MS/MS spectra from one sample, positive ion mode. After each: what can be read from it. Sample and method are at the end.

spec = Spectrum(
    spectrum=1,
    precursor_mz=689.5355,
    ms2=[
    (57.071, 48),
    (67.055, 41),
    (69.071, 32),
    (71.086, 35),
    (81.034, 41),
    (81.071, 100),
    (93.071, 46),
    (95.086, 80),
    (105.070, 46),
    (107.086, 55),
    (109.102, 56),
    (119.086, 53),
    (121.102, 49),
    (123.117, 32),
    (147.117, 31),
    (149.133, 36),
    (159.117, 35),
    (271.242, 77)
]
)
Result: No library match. Tentative formulas, best first: C42H73O7+, score 0.75. Top candidate: [M+H]+ of C42H72O7. If C42H73O7+: main product ions: 271.242 C20H31+, 159.117 C12H15+, 149.133 C11H17+, 147.117 C11H15+, 123.117 C9H15+, 121.102 C9H13+, 119.086 C9H11+, 109.102 C8H13+, 107.086 C8H11+, 105.070 C8H9+, 95.086 C7H11+, 93.071 C7H9+, 81.071 C6H9+, 81.034 C5H5O+, 71.086 C5H11+, 69.071 C5H9+, 67.055 C5H7+, 57.071 C4H9+. Energy setting: 27.5.

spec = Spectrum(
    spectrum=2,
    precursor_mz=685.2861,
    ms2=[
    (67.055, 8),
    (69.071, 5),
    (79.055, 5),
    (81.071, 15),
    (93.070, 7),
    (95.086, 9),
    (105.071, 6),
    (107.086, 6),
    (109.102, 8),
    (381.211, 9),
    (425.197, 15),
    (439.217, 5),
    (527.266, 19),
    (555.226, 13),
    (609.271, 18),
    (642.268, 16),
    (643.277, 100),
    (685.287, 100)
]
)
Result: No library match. No confident formula. Mass differences fit C2H2O to 643.277. Small ions: 109.102 C8H13+, 107.086 C8H11+, 105.071 C8H9+, 95.086 C7H11+, 93.070 C7H9+, 79.055 C6H7+. Energy setting: 27.5.

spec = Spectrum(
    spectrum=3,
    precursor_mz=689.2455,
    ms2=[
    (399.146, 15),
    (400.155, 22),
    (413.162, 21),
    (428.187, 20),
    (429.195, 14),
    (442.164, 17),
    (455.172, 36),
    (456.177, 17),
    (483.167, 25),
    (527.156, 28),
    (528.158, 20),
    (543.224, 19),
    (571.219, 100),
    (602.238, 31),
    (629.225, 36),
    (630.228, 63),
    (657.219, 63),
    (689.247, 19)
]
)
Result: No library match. No confident formula. Mass differences fit CH4O to 657.219, C2H4O2 to 629.225. Energy setting: 27.5.

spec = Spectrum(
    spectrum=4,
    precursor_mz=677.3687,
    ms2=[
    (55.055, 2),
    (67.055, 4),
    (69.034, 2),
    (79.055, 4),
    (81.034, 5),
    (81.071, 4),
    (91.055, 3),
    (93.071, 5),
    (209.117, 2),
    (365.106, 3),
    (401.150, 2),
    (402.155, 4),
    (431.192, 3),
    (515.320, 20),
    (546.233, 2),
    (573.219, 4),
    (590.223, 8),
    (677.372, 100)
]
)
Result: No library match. No confident formula. Small ions: 93.071 C7H9+, 91.055 C7H7+, 81.071 C6H9+, 81.034 C5H5O+, 79.055 C6H7+. Energy setting: 27.5.

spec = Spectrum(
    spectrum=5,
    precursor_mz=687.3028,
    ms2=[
    (59.050, 16, "C3H7O+"),
    (67.055, 12, "C5H7+"),
    (81.071, 12, "C6H9+"),
    (405.169, 18, "C23H23N3O4+•"),
    (420.195, 16),
    (448.189, 61, "C25H26N3O5+"),
    (468.253, 21),
    (480.216, 72),
    (508.212, 12),
    (594.248, 98, "C31H36N3O9+"),
    (595.258, 16),
    (609.272, 31, "C35H37N4O6+"),
    (612.259, 42, "C34H36N4O7+•"),
    (613.266, 16, "C34H37N4O7+"),
    (627.283, 16, "C35H39N4O7+"),
    (637.266, 75, "C36H37N4O7+"),
    (655.276, 100, "C36H39N4O8+"),
    (687.304, 78, "C37H43N4O9+ (precursor)")
]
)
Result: C37H43N4O9+; most likely C37H42N4O9 as [M+H]+. No structure assigned. Likely class: Tetrapyrroles and derivatives. Energy setting: 27.5.

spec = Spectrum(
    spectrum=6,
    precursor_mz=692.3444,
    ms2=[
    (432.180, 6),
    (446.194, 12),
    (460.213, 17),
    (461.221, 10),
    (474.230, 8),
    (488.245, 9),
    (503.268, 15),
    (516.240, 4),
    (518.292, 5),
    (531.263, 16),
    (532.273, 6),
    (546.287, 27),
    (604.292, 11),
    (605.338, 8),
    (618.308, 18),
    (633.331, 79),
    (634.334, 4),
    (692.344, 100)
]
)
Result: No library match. Tentative formulas, best first: C39H50NO10+, score 0.22. Mass differences fit C6H10O4 to 546.287. Energy setting: 27.5.

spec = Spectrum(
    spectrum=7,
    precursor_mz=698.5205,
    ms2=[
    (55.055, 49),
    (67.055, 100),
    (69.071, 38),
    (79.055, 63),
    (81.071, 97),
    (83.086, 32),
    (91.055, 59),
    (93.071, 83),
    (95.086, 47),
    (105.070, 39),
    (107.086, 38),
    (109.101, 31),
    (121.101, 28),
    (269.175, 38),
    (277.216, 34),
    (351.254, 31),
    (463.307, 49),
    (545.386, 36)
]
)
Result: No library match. No confident formula. Small ions: 121.101 C9H13+, 109.101 C8H13+, 107.086 C8H11+, 105.070 C8H9+, 95.086 C7H11+, 93.071 C7H9+, 91.055 C7H7+, 83.086 C6H11+, 81.071 C6H9+, 79.055 C6H7+. Energy setting: 27.5.

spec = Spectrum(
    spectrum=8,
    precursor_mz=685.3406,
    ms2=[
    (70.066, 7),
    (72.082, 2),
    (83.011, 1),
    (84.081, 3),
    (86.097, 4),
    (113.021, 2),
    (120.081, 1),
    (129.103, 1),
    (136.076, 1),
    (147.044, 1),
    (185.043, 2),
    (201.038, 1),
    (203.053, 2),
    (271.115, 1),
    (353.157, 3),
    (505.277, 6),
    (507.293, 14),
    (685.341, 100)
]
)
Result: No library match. No confident formula. Mass differences fit C6H12O6 to 505.277. Small ions: 136.076 C8H10NO+, 129.103 C6H13N2O+, 120.081 C8H10N+, 86.097 C5H12N+, 84.081 C5H10N+, 72.082 C4H10N+. Energy setting: 27.5.

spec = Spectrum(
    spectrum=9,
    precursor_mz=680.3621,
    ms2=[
    (72.082, 37, "C4H10N+"),
    (74.061, 12, "C3H8NO+"),
    (86.097, 62, "C5H12N+"),
    (87.056, 6, "C3H7N2O+"),
    (120.081, 100, "C8H10N+"),
    (171.077, 6, "C7H11N2O3+"),
    (185.165, 27, "C10H21N2O+"),
    (189.087, 10, "C7H13N2O4+"),
    (213.160, 17, "C11H21N2O2+"),
    (216.098, 10, "C8H14N3O4+"),
    (217.099, 8),
    (262.119, 17, "C13H16N3O3+"),
    (303.130, 9),
    (304.114, 7, "C23H14N+"),
    (363.166, 10),
    (450.199, 13, "C20H28N5O7+"),
    (451.183, 7),
    (468.211, 6, "C20H30N5O8+")
]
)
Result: Ion formula probably C31H50N7O10+. Energy setting: 27.5.

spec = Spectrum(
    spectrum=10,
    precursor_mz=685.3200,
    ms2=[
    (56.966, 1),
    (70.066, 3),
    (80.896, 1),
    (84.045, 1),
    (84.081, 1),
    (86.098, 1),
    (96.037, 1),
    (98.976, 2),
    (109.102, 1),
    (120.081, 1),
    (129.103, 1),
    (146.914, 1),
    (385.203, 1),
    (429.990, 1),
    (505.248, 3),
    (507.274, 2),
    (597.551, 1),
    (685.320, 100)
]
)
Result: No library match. No confident formula. Small ions: 129.103 C6H13N2O+, 120.081 C8H10N+, 84.081 C5H10N+, 70.066 C4H8N+. Energy setting: 27.5.

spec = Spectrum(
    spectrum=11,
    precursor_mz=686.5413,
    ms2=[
    (57.071, 33, "C4H9+"),
    (69.071, 5, "C5H9+"),
    (71.086, 28, "C5H11+"),
    (73.066, 9, "C4H9O+"),
    (83.086, 5, "C6H11+"),
    (85.102, 19, "C6H13+"),
    (87.045, 8, "C4H7O2+"),
    (89.060, 100, "C4H9O2+"),
    (97.102, 7, "C7H13+"),
    (111.117, 3),
    (117.091, 7, "C6H13O2+"),
    (133.086, 53, "C6H13O3+"),
    (177.112, 19, "C8H17O4+"),
    (221.139, 4),
    (299.295, 6, "C19H39O2+"),
    (343.321, 4)
]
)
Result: Tentatively CCCCCCCCCCCCCCCOCCOCCOCCOCCOCCOCCOCCOCCOCCOCCO or a related isomer (C35H72O11, [M+NH4]+). Likely class: Organooxygen compounds. Energy setting: 27.5.
Possible structures for C35H72O11 [M+NH4]+ (probability): CCCCCCCCCCCCCCCOCCOCCOCCOCCOCCOCCOCCOCCOCCOCCO, p=0.40; not listed, p=0.60

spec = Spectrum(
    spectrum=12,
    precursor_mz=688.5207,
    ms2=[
    (57.071, 33, "C4H9+"),
    (67.055, 3),
    (69.071, 4),
    (71.086, 25, "C5H11+"),
    (73.066, 10, "C4H9O+"),
    (83.086, 4),
    (85.102, 17, "C6H13+"),
    (87.045, 10, "C4H7O2+"),
    (89.060, 100, "C4H9O2+"),
    (97.102, 5, "C7H13+"),
    (99.117, 4),
    (117.091, 8, "C6H13O2+"),
    (133.086, 48, "C6H13O3+"),
    (177.112, 19, "C8H17O4+"),
    (184.073, 9),
    (221.139, 4, "C10H21O5+"),
    (257.248, 6, "C16H33O2+"),
    (529.388, 5)
]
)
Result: Tentatively CCCCCCCCCCCCOCCOCCOCCOCCOCCOCCOCCOCCOCCOCCOCCO or a related isomer (C34H70O12, [M+NH4]+). Likely class: Organooxygen compounds. Energy setting: 27.5.
Possible structures for C34H70O12 [M+NH4]+ (probability): CCCCCCCCCCCCOCCOCCOCCOCCOCCOCCOCCOCCOCCOCCOCCO, p=0.56; not listed, p=0.44

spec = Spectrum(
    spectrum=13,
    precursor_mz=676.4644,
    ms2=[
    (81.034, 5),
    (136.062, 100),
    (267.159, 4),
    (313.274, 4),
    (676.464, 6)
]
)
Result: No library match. Tentative formulas, best first: C36H62N5O7+, score 0.45. Small ions: 136.062 C5H6N5+, 81.034 C5H5O+. Energy setting: 27.5.

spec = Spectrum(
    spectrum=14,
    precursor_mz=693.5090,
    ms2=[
    (67.055, 63, "C5H7+"),
    (79.055, 41, "C6H7+"),
    (81.071, 100, "C6H9+"),
    (91.055, 37, "C7H7+"),
    (93.071, 73, "C7H9+"),
    (95.086, 91, "C7H11+"),
    (105.070, 62, "C8H9+"),
    (107.086, 60, "C8H11+"),
    (109.102, 57, "C8H13+"),
    (119.086, 58, "C9H11+"),
    (121.102, 49, "C9H13+"),
    (131.086, 30, "C10H11+"),
    (133.101, 38, "C10H13+"),
    (135.117, 33, "C10H15+"),
    (145.101, 45, "C11H13+"),
    (147.117, 29, "C11H15+"),
    (159.117, 35, "C12H15+"),
    (693.511, 73, "C44H69O6+ (precursor)")
]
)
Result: Ion formula probably C44H69O6+. Energy setting: 27.5.

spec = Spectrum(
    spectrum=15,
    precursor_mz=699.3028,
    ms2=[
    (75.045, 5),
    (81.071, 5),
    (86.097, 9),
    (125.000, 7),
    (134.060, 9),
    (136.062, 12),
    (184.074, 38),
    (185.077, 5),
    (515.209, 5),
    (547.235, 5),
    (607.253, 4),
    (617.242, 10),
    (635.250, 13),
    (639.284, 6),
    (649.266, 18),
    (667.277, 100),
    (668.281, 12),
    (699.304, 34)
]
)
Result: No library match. No confident formula. Mass differences fit CH4O to 667.277. Small ions: 136.062 C5H6N5+, 86.097 C5H12N+, 75.045 C3H7O2+. Energy setting: 27.5.

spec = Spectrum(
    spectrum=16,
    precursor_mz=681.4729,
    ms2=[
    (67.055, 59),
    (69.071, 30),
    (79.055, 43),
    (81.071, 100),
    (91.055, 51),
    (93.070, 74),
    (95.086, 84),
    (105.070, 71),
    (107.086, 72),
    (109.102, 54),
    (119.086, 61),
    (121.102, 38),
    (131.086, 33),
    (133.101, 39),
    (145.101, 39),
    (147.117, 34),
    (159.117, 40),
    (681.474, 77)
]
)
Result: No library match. Tentative formulas, best first: C42H65O7+, score 0.81. Top candidate: [M+H]+ of C42H64O7. If C42H65O7+: peaks explained: 159.117 C12H15+, 147.117 C11H15+, 145.101 C11H13+, 133.101 C10H13+, 131.086 C10H11+, 121.102 C9H13+, 119.086 C9H11+, 109.102 C8H13+, 107.086 C8H11+, 105.070 C8H9+, 95.086 C7H11+, 93.070 C7H9+, 91.055 C7H7+, 81.071 C6H9+, 79.055 C6H7+, 69.071 C5H9+, 67.055 C5H7+. Energy setting: 27.5.

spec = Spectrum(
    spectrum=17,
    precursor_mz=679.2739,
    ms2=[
    (59.050, 6, "C3H7O+"),
    (67.055, 5, "C5H7+"),
    (70.066, 24, "C4H8N+"),
    (79.055, 4),
    (81.071, 7, "C6H9+"),
    (93.070, 4),
    (116.071, 31, "C5H10NO2+"),
    (184.074, 10, "C10H11NNaO+"),
    (543.238, 6),
    (571.231, 6),
    (575.264, 33),
    (603.258, 30, "C34H36N4NaO5+"),
    (619.254, 4, "C34H36N4NaO6+"),
    (620.260, 7),
    (635.284, 100, "C35H40N4NaO6+"),
    (636.286, 4),
    (647.247, 7),
    (679.284, 17, "C36H40N4NaO8+ (precursor)")
]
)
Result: Ion formula probably C36H40N4NaO8+. Energy setting: 27.5.
Possible structures for C36H40N4O8 [M+Na]+ (probability): Cc1c2[nH]c(c1CCC(=O)O)C=c1[nH]c(c(CCC(=O)O)c1C)=Cc1[nH]c(c(CCC(=O)O)c1C)C=c1[nH]c(c(CCC(=O)O)c1C)=C2, p=0.08; CCc1c(C)c2cc3[nH]c(cc4nc(c(CC(=O)OC)c5nc(cc1[nH]2)C(C)=C5C(=O)OC)C(CCC(=O)OC)C4C)c(C)c3C(=O)O, p=0.04; not listed, p=0.88

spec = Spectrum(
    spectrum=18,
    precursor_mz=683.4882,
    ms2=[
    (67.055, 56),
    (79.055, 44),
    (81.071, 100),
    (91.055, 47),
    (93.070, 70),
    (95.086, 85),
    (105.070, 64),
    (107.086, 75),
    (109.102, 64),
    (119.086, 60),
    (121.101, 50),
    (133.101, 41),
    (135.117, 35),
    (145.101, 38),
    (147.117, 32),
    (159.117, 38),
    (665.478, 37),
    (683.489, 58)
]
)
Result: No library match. Tentative formulas, best first: C42H67O7+, score 0.88. Top candidate: [M+H]+ of C42H66O7. If C42H67O7+: main product ions: 665.478 C42H65O6+, 159.117 C12H15+, 147.117 C11H15+, 145.101 C11H13+, 135.117 C10H15+, 133.101 C10H13+, 121.101 C9H13+, 119.086 C9H11+, 109.102 C8H13+, 107.086 C8H11+, 105.070 C8H9+, 95.086 C7H11+, 93.070 C7H9+, 91.055 C7H7+, 81.071 C6H9+, 79.055 C6H7+, 67.055 C5H7+. Mass differences fit H2O to 665.478. Energy setting: 27.5.

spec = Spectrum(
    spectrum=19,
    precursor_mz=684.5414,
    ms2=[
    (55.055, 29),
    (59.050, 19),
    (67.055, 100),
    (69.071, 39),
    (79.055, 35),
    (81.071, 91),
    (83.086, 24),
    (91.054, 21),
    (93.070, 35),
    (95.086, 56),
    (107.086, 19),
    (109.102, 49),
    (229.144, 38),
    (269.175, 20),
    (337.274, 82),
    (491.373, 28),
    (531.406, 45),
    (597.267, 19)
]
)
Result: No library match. No confident formula. Small ions: 109.102 C8H13+, 107.086 C8H11+, 95.086 C7H11+, 93.070 C7H9+, 91.054 C7H7+, 83.086 C6H11+, 81.071 C6H9+. Energy setting: 27.5.

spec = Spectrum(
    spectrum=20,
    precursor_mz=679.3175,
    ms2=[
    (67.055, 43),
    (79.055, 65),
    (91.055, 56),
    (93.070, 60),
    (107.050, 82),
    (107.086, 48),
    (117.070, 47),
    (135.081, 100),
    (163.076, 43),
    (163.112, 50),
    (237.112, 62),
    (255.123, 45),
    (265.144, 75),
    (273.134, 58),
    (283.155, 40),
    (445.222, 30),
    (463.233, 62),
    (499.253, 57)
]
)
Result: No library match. No confident formula. Small ions: 163.112 C11H15O+, 135.081 C9H11O+, 117.070 C9H9+, 107.086 C8H11+, 107.050 C7H7O+, 93.070 C7H9+, 91.055 C7H7+, 79.055 C6H7+. Energy setting: 27.5.

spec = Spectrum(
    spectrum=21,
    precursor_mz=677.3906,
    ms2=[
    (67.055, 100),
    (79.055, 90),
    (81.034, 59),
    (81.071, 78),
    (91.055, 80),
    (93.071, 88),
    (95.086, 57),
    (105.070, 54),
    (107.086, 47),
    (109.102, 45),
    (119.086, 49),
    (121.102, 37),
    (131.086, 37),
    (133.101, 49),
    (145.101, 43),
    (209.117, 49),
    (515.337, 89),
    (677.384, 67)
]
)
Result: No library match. No confident formula. Mass differences fit C6H10O5 to 515.337. Small ions: 145.101 C11H13+, 133.101 C10H13+, 131.086 C10H11+, 121.102 C9H13+, 119.086 C9H11+, 109.102 C8H13+, 107.086 C8H11+, 105.070 C8H9+, 95.086 C7H11+, 93.071 C7H9+, 91.055 C7H7+, 81.071 C6H9+, 81.034 C5H5O+, 79.055 C6H7+. Energy setting: 27.5.

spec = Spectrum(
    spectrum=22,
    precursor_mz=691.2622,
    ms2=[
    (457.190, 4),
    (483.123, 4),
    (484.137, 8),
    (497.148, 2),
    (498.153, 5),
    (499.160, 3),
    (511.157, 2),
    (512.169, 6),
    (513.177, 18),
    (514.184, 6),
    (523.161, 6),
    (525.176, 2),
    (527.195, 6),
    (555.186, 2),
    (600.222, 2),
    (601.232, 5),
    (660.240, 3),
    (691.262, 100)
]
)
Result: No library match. Tentative formulas, best first: C35H39N4O11+, score 0.10. Energy setting: 27.5.

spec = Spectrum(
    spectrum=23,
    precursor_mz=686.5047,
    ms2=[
    (57.071, 33, "C4H9+"),
    (59.050, 10, "C3H7O+"),
    (71.086, 30, "C5H11+"),
    (73.066, 8, "C4H9O+"),
    (83.086, 5, "C6H11+"),
    (85.102, 17, "C6H13+"),
    (87.045, 18, "C4H7O2+"),
    (89.060, 45, "C4H9O2+"),
    (97.102, 5, "C7H13+"),
    (103.039, 100, "C4H7O3+"),
    (103.076, 7, "C5H11O2+"),
    (117.091, 6, "C6H13O2+"),
    (133.086, 17, "C6H13O3+"),
    (147.065, 11, "C6H11O4+"),
    (177.112, 8, "C8H17O4+"),
    (191.092, 5, "C8H15O5+"),
    (235.118, 5, "C10H19O6+"),
    (285.279, 7, "C18H37O2+")
]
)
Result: Tentatively CCCCCCCCCCCCCCOCCOCCOCCOCCOCCOCCOCCOCCOCCOCC(=O)O or a related isomer (C34H68O12, [M+NH4]+). Likely class: Carboxylic acids and derivatives. Energy setting: 27.5.
Possible structures for C34H68O12 [M+NH4]+ (probability): CCCCCCCCCCCCCCOCCOCCOCCOCCOCCOCCOCCOCCOCCOCC(=O)O, p=0.63; not listed, p=0.37

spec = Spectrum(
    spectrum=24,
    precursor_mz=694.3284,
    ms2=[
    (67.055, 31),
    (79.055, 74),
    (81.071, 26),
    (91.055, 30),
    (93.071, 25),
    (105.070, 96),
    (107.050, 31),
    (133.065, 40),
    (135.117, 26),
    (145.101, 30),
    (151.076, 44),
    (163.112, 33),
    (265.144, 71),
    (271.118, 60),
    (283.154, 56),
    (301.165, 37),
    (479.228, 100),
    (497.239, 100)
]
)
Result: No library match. Tentative formulas, best first: C31H52NO16+, score 0.81. If C31H52NO16+: fragment formulas: 497.239 C25H37O10+, 301.165 C15H25O6+, 283.154 C15H23O5+, 271.118 C13H19O6+, 265.144 C15H21O4+, 163.112 C11H15O+, 151.076 C9H11O2+, 145.101 C11H13+, 135.117 C10H15+, 133.065 C9H9O+, 107.050 C7H7O+, 105.070 C8H9+, 93.071 C7H9+, 91.055 C7H7+, 81.071 C6H9+, 79.055 C6H7+, 67.055 C5H7+. Energy setting: 27.5.

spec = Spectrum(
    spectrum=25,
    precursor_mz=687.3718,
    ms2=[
    (61.029, 6, "C2H5O2+"),
    (67.055, 8, "C5H7+"),
    (69.034, 4, "C4H5O+"),
    (73.029, 5, "C3H5O2+"),
    (79.055, 7, "C6H7+"),
    (81.034, 3, "C5H5O+"),
    (81.071, 6, "C6H9+"),
    (85.029, 6, "C4H5O2+"),
    (91.040, 3, "C3H7O3+"),
    (91.055, 8, "C7H7+"),
    (93.070, 7, "C7H9+"),
    (95.086, 3, "C7H11+"),
    (97.029, 5, "C5H5O2+"),
    (105.070, 5, "C8H9+"),
    (133.101, 8, "C10H13+"),
    (219.099, 5, "C11H16NaO3+"),
    (491.262, 12, "C25H40NaO8+"),
    (687.372, 100, "C36H56NaO11+ (precursor)")
]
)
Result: C36H56NaO11+; most likely C36H56O11 as [M+Na]+. No structure assigned. Energy setting: 27.5.

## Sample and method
Source given for the study: Lycium chinense
MS platform: Q Exactive
Project: Reference metabolome of Lycium chinense, several tissues, redundant spectra removed
